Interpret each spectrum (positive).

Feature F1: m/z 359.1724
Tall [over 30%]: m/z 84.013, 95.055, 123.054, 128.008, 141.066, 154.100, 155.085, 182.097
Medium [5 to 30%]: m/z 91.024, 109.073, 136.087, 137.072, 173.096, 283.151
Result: By mass alone: 155.085 C12H11+, 141.066 C6H9N2O2+. No confident formula. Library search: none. RT = 195 s

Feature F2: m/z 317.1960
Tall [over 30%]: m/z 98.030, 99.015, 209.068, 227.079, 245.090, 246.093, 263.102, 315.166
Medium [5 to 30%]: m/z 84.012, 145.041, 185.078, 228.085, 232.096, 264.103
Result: No confident formula. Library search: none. RT = 207 s

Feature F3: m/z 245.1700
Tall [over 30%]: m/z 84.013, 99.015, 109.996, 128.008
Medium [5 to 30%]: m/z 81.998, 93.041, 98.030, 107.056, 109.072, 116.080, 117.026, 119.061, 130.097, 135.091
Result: By mass alone: 130.097 C5H12N3O+. No confident formula. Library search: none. RT = 212 s

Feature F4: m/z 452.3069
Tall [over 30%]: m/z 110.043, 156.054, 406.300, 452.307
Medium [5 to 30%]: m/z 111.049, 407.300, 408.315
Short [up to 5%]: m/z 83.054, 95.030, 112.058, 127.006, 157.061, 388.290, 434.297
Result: Neutral losses: CO2 to 408.315, CH2O2 to 406.300. By mass alone: 157.061 C6H9N2O3+. No confident formula. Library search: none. RT = 221 s

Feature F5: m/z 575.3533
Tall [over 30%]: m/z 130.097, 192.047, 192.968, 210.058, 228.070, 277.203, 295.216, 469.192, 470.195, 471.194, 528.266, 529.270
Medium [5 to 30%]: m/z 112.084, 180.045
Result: By mass alone: 130.097 C5H12N3O+. No confident formula. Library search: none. RT = 221 s

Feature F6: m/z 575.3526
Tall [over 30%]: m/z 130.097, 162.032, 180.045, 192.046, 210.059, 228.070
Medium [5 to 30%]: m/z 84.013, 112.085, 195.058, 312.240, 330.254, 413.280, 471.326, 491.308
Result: By mass alone: 130.097 C5H12N3O+. No confident formula. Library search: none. RT = 223 s

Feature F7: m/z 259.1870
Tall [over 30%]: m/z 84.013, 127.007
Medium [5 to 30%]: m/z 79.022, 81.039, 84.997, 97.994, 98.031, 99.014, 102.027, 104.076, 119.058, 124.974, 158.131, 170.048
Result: No confident formula. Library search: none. RT = 223 s

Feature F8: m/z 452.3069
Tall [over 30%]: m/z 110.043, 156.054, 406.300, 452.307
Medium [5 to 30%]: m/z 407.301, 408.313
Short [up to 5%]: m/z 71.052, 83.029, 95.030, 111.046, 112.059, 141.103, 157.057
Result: Neutral losses: CH2O2 to 406.300. By mass alone: 141.103 C7H13N2O+. No confident formula. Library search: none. RT = 224 s

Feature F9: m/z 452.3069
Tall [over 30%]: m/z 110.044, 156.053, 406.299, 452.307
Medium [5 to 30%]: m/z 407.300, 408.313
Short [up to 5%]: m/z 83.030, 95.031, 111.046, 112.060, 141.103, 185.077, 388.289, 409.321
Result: Neutral losses: CH2O2 to 406.299. By mass alone: 141.103 C7H13N2O+. No confident formula. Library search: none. RT = 226 s

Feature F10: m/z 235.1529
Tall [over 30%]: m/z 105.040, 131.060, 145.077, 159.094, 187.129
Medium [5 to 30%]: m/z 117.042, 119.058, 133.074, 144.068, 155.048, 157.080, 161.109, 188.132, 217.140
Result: No confident formula. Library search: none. RT = 227 s

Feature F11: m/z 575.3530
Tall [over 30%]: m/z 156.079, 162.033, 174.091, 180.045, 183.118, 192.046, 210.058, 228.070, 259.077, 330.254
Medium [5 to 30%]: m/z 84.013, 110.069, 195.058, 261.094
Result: No confident formula. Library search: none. RT = 229 s

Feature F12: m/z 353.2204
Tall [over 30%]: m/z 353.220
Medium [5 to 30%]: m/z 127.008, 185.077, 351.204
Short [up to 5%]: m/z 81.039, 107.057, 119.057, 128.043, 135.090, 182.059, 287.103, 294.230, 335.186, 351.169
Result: Tentative composition C20H30N2NaO2+. This scan alone may not settle the call. RT = 230 s

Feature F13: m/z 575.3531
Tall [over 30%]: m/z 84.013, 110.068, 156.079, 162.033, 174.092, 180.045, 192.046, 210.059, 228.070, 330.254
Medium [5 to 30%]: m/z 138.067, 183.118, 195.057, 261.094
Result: No confident formula. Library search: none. RT = 231 s

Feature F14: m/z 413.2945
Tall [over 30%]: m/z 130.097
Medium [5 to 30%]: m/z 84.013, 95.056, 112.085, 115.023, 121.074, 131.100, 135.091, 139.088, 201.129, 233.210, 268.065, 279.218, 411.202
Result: By mass alone: 135.091 C8H11N2+, 130.097 C5H12N3O+. No confident formula. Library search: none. RT = 231 s

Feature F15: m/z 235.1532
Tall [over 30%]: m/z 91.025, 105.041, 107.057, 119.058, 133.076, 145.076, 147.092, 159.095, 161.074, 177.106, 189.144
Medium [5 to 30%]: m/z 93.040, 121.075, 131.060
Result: No confident formula. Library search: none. RT = 231 s

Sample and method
Source: Amanita gemmata
Acquired on: impact HD
Study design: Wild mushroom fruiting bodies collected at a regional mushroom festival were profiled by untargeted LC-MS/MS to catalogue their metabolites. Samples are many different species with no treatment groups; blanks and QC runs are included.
Sample metadata: setting: wild collected, mushroom festival, rural; extract: methanol; material: mushroom fruiting body tissue
Dataset: Mount Pisgah Mushrooms 2019 Samples
